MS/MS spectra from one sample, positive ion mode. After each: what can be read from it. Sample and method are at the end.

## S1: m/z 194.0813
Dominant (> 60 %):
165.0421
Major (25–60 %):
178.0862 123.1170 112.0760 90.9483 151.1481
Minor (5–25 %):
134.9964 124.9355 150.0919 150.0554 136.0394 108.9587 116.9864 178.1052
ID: C10H12NO3+; most likely C10H11NO3 as [M+H]+. No structure assigned. Retention time: 134 s.

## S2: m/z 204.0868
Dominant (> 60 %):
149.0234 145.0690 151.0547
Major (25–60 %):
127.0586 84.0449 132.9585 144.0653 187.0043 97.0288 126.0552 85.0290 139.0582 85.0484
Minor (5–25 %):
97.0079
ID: Best ion formula, uncertain: C8H14NO5+. Much of the strong signal is not assigned to this ion. Retention time: 141 s.

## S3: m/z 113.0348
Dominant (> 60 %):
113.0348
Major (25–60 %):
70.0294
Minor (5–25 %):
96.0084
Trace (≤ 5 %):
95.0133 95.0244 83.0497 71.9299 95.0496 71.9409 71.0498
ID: Tentatively Uracil, O=c1cc[nH]c(=O)[nH]1 (C4H4N2O2, [M+H]+). Retention time: 127 s.
Ranked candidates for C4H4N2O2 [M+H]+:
Uracil, O=c1cc[nH]c(=O)[nH]1, p=0.52
something else, p=0.48
Fragment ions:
113.0348 precursor
96.0084 C4H2NO2+ loss of NH3
95.0244 C4H3N2O+ loss of H2O
70.0294 C3H4NO+ loss of HNCO

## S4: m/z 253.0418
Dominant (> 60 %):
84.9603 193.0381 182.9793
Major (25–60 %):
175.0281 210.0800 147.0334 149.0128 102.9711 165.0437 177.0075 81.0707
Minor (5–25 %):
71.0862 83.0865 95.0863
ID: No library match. No confident formula. Retention time: 141 s.

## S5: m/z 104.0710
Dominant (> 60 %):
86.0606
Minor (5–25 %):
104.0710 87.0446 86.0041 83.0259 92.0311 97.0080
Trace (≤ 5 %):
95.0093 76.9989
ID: Best ion formula, uncertain: C4H10NO2+. Retention time: 146 s.
Ranked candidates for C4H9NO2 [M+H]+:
HBA, CC(O)CC(N)=O, p=0.14
3-amino-3-hydroxybutan-2-one, CC(=O)C(C)(N)O, p=0.05
3-Aminobutanoic acid, CC(N)CC(=O)O, p=0.04
something else, p=0.77
Fragment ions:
104.0710 precursor
87.0446 C4H7O2+ loss of NH3
86.0606 C4H8NO+ loss of H2O

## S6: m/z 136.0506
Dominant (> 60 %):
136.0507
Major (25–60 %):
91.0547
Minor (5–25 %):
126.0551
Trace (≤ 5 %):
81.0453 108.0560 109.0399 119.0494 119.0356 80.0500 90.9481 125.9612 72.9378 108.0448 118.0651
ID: C6H6N3O+; most likely C6H5N3O as [M+H]+. No structure assigned. Retention time: 145 s.

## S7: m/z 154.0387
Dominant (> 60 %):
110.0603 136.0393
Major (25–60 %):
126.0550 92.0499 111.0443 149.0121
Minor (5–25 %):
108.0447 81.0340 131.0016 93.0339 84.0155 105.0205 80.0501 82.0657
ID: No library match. No confident formula. Small ions: 108.0447 C6H6NO+, 93.0339 C6H5O+, 81.0340 C5H5O+, 80.0501 C5H6N+. Retention time: 127 s.

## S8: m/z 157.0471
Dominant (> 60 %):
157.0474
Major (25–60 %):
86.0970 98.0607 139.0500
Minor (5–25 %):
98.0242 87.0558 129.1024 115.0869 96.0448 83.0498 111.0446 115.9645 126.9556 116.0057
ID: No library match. No confident formula. Small ions: 98.0242 C4H4NO2+, 87.0558 C3H7N2O+. Retention time: 123 s.

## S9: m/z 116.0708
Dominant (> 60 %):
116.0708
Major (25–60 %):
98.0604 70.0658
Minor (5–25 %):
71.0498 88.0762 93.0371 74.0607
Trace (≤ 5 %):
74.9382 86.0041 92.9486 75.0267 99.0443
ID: C5H10NO2+; most likely C5H9NO2 as [M+H]+. No structure assigned. Retention time: 125 s.
Fragment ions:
116.0708 precursor
98.0604 C5H8NO+ loss of H2O
88.0762 C4H10NO+ loss of CO
74.0607 C3H8NO+ loss of C2H2O
71.0498 C4H7O+ loss of CH3NO
70.0658 C4H8N+ loss of CH2O2

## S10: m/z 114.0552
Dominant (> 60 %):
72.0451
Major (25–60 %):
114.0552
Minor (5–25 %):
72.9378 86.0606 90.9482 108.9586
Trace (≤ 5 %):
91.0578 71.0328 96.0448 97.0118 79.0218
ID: C5H8NO2+; most likely C5H7NO2 as [M+H]+. No structure assigned. Retention time: 127 s.
Fragment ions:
114.0552 precursor
96.0448 C5H6NO+ loss of H2O
86.0606 C4H8NO+ loss of CO
72.0451 C3H6NO+ loss of C2H2O

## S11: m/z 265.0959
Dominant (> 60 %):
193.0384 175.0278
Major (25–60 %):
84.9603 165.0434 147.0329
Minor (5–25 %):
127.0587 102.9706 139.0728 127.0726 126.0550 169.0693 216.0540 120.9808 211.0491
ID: Probably not a sample metabolite as such: calcium adduct ion, CaC9H21O6+. Retention time: 138 s.

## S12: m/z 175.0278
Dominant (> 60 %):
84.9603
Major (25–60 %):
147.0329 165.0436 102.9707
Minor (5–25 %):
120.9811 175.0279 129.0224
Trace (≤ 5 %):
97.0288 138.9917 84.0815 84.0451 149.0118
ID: Probably not a sample metabolite as such: calcium adduct ion, CaC5H11O4+. Retention time: 139 s.

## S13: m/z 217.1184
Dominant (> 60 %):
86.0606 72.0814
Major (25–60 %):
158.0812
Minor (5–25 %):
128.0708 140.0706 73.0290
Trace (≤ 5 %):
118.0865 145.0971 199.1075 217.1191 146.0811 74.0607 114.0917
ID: C9H17N2O4+; most likely C9H16N2O4 as [M+H]+. No structure assigned. Likely class: Carboxylic acids and derivatives. Retention time: 131 s.
Ranked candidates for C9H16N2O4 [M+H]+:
CC(=O)NCCCC(=O)NC(C)C(=O)O (in silico), p=0.16
something else, p=0.84
Fragment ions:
217.1191 precursor
158.0812 C7H12NO3+ loss of C2H5NO
140.0706 C7H10NO2+ loss of C2H7NO2
128.0708 C6H10NO2+ loss of C3H7NO2
86.0606 C4H8NO+ loss of C5H9NO3
73.0290 C3H5O2+ loss of C6H12N2O2
72.0814 C4H10N+ loss of C5H7NO4

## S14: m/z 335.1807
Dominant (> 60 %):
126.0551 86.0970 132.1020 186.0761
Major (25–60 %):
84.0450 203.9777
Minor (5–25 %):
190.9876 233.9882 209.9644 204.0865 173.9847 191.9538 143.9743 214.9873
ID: Best ion formula, uncertain: C14H27N2O7+. Retention time: 112 s.
Fragment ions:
204.0865 C8H14NO5+ loss of C6H13NO2
186.0761 C8H12NO4+ loss of C6H15NO3
132.1020 C6H14NO2+
126.0551 C6H8NO2+
86.0970 C5H12N+
84.0450 C4H6NO+

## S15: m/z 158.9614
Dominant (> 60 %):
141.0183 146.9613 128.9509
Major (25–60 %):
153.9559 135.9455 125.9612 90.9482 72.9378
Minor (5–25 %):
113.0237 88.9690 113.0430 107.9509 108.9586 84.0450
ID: Likely inorganic or metal-containing ion. Retention time: 143 s.

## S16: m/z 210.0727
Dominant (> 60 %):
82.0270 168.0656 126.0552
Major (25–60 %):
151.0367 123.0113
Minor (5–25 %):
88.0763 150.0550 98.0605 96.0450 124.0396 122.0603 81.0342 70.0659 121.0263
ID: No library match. No confident formula. Small ions: 126.0552 C6H8NO2+, 98.0605 C5H8NO+, 96.0450 C5H6NO+, 88.0763 C4H10NO+. Retention time: 122 s.

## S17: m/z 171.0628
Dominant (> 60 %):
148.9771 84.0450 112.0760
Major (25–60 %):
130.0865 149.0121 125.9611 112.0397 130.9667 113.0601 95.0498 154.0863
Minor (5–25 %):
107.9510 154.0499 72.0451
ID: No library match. No confident formula. Small ions: 112.0397 C5H6NO2+. Retention time: 131 s.

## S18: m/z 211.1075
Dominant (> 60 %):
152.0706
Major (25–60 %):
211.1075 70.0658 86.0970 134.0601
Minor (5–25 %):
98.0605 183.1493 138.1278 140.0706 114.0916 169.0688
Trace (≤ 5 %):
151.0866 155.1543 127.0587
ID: Tentatively CC(=O)NCc1c(CO)cnc(C)c1O (C10H14N2O3, [M+H]+). Retention time: 137 s.
Ranked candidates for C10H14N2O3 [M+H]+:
CC(=O)NCc1c(CO)cnc(C)c1O, p=0.60
CC(=O)NCc1c(C)cc(C)n(O)c1=O, p=0.04
something else, p=0.36
Fragment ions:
211.1075 precursor
152.0706 C8H10NO2+ loss of C2H5NO
151.0866 C8H11N2O+ loss of C2H4O2
140.0706 C7H10NO2+ loss of C3H5NO
134.0601 C8H8NO+ loss of C2H7NO2
114.0916 C6H12NO+ loss of C4H3NO2
98.0605 C5H8NO+ loss of C5H7NO2
86.0970 C5H12N+ loss of C5H3NO3
70.0658 C4H8N+ loss of C6H7NO3

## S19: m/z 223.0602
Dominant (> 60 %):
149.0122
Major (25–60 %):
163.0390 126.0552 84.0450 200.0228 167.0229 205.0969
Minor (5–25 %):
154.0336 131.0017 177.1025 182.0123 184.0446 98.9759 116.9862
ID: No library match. No confident formula. Precursor loses C2H4O2 to 163.0390. Small ions: 84.0450 C4H6NO+. Retention time: 134 s.

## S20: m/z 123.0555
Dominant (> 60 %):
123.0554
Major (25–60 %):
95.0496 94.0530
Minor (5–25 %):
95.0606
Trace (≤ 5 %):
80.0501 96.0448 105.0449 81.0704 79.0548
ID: Composition C6H7N2O+; not identified further. Retention time: 122 s.
Fragment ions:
123.0554 precursor
96.0448 C5H6NO+ loss of HCN
95.0606 C5H7N2+ loss of CO
94.0530 C5H6N2+•
80.0501 C5H6N+ loss of HNCO

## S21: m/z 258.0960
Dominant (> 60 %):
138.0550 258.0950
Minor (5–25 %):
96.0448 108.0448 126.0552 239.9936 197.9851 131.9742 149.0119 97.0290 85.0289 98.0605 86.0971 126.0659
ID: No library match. No confident formula. Small ions: 138.0550 C7H8NO2+, 126.0552 C6H8NO2+, 108.0448 C6H6NO+, 98.0605 C5H8NO+, 97.0290 C5H5O2+, 96.0448 C5H6NO+, 86.0971 C5H12N+, 85.0289 C4H5O2+. Retention time: 137 s.

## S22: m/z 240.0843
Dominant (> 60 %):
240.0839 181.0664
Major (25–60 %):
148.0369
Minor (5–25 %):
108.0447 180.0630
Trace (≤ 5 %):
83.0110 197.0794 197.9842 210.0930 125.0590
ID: C9H15NNaO5+; most likely C9H15NO5 as [M+Na]+. No structure assigned. Retention time: 139 s.
Fragment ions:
240.0839 precursor
197.0794 C8H14NaO4+ loss of HNCO
180.0630 C7H11NNaO3+ loss of C2H4O2
148.0369 C6H7NNaO2+ loss of C3H8O3
108.0447 C6H6NO+ loss of C3H9NaO4
83.0110 C2H4NaO2+ loss of C7H11NO3

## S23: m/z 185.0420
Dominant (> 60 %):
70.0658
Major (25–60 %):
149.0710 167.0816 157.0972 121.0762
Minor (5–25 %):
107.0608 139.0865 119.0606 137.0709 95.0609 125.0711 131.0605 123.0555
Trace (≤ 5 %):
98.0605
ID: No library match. No confident formula. Retention time: 140 s.

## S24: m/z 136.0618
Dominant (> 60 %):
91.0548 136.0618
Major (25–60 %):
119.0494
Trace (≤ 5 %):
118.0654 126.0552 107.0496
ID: Composition C5H6N5+; not identified further. Much of the strong signal is not assigned to this ion. Retention time: 128 s.

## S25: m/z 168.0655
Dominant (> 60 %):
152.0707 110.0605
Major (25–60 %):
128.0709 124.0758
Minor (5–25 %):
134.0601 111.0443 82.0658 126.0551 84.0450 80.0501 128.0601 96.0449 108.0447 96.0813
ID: Composition C8H10NO3+; not identified further. Retention time: 148 s.
Fragment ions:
126.0551 C6H8NO2+ loss of C2H2O
124.0758 C7H10NO+ loss of CO2
111.0443 C6H7O2+ loss of C2H3NO
110.0605 C6H8NO+ loss of C2H2O2
108.0447 C6H6NO+ loss of C2H4O2
96.0813 C6H10N+ loss of C2O3
96.0449 C5H6NO+ loss of C3H4O2
84.0450 C4H6NO+ loss of C4H4O2
82.0658 C5H8N+ loss of C3H2O3
80.0501 C5H6N+ loss of C3H4O3

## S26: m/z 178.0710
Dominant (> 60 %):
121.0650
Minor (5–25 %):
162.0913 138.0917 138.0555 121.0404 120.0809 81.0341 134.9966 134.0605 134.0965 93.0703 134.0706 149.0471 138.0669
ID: Composition C6H12NO5+; not identified further. Possibly formed in the source. Much of the strong signal is not assigned to this ion. Retention time: 131 s.

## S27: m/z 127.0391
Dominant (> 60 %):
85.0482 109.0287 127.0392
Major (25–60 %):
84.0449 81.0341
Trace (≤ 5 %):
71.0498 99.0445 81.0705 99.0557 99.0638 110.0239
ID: Composition C6H7O3+; not identified further. Retention time: 126 s.

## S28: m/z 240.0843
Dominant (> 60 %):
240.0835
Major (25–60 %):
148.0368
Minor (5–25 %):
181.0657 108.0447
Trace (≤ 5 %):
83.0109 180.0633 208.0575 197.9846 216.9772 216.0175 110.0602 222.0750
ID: C9H15NNaO5+; most likely C9H15NO5 as [M+Na]+. No structure assigned. Retention time: 115 s.
Fragment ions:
240.0835 precursor
180.0633 C7H11NNaO3+ loss of C2H4O2
148.0368 C6H7NNaO2+ loss of C3H8O3
108.0447 C6H6NO+ loss of C3H9NaO4
83.0109 C2H4NaO2+ loss of C7H11NO3

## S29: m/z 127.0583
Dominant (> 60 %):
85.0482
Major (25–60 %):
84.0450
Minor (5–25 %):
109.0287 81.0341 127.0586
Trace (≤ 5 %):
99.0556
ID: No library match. No confident formula. Precursor loses C2H2O to 85.0482. Retention time: 116 s.

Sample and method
Organism: Streptomyces sp. 11-1-2
Instrument: Q Exactive
Preparation in this study: Agar plate cultures extracted with ethyl acetate, dried, redissolved in methanol; Vanquish UHPLC, C18 column, water/acetonitrile with formic acid gradient, Q Exactive Orbitrap, mixed polarity mode.
Strain: 11-1-2
Genotype: wild type
Time: 14 days
Material: agar culture ethyl acetate extract
Medium: yeast extract-malt extract-starch agar
Project: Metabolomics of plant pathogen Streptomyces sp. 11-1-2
